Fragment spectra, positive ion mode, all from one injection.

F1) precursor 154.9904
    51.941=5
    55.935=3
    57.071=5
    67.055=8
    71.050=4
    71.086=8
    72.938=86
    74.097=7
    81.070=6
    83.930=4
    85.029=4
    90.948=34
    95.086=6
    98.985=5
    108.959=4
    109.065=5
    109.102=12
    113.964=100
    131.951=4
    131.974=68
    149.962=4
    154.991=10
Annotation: Reads as inorganic or metal-containing ion. Confidence 0.80. It comes off at 369 s.

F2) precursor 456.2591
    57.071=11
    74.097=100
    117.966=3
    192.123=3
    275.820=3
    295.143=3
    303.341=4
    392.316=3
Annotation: Small ions: 74.097 C4H12N+. Tentative formulas, best first: C23H38NO8+ 0.45. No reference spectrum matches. It comes off at 373 s.

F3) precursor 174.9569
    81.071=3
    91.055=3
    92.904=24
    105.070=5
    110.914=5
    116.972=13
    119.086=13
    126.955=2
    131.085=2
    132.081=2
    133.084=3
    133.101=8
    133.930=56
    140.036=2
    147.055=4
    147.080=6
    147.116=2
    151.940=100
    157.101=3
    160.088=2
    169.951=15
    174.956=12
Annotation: Reads as inorganic or metal-containing ion. Confidence 0.80. It comes off at 376 s.

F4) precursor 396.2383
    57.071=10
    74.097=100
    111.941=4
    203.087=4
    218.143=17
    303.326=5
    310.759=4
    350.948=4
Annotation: Best ion formula, uncertain: C21H34NO6+. This scan alone may not settle the call. Confidence 0.81. It comes off at 371 s.
Assigned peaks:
74.097: C4H12N+
57.071: C4H9+

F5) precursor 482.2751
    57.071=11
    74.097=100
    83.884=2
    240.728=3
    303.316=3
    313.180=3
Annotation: Small ions: 74.097 C4H12N+. Tentative formulas, best first: C25H40NO8+ 0.31. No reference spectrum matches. It comes off at 374 s.

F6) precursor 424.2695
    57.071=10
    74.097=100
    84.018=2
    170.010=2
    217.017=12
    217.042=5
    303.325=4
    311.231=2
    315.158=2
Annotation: Small ions: 74.097 C4H12N+, 57.071 C4H9+. No confident formula. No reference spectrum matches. It comes off at 371 s.

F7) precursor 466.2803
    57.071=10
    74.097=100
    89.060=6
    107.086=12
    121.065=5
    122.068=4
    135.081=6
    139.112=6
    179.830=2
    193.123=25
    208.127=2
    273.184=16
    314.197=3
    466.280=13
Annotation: Small ions: 135.081 C9H11O+, 107.086 C8H11+, 89.060 C4H9O2+, 74.097 C4H12N+. No confident formula. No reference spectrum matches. It comes off at 368 s.

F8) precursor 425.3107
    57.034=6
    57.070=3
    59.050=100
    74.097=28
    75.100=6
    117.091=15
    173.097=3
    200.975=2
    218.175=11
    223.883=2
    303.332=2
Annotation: [M+H]+ of C21H44O8; a weak lead is CC(O)COCC(C)OCC(C)OCC(C)OCC(C)OCC(C)OCC(C)O or something close to it. Likely class: Organooxygen compounds. Confidence 0.52. It comes off at 374 s.
Candidates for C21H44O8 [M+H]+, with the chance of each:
PPG (7), CC(O)COC(C)COC(C)COC(C)COC(C)COC(C)COC(C)CO: 30%
CC(O)COCC(C)OCC(C)OCC(C)OCC(C)OCC(C)OCC(C)O: 4%
not listed: 66%
Assigned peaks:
117.091: C6H13O2+
59.050: C3H7O+
57.034: C3H5O+

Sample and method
Source given for the study: environmental samples
Instrument: Q Exactive HF
Preparation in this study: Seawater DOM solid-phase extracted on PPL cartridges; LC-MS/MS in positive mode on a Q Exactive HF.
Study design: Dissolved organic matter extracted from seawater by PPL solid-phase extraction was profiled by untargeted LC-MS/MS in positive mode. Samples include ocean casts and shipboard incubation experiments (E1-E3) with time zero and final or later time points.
Sample: material: seawater dissolved organic matter; extract: PPL solid-phase extraction; method: LC-MS/MS positive mode, Q Exactive HF; setting: incubation experiment E2
Study: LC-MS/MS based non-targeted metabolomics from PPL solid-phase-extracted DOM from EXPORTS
